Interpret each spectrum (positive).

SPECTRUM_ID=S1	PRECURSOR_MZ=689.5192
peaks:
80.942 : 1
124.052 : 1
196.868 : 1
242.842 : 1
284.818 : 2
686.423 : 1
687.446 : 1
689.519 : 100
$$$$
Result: Likely inorganic or metal-containing ion. tR 590 s.

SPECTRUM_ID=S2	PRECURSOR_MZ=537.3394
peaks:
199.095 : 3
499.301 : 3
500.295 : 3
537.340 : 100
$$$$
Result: Tentative composition C28H50NaO8+. tR 435 s.

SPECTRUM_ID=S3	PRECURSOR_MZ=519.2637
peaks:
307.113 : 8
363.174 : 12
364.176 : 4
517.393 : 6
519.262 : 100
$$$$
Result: Tentative composition C32H36N2NaO3+. This ion alone may not settle the call. tR 507 s.
Peaks:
  m/z 307.113 C23H15O+
  m/z 363.174 C27H23O+
  m/z 519.262 precursor

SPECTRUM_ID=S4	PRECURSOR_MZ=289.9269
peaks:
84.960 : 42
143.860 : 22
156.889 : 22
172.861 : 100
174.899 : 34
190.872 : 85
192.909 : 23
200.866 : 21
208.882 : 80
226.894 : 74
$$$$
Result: Likely inorganic or metal-containing ion. tR 804 s.

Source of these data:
Organism or sample type: Homo sapiens
Instrument: maXis
Preparation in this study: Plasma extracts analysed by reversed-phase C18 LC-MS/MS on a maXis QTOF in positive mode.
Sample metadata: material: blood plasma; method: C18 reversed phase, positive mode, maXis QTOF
Dataset: ONR - Human-Plasma - QTOF
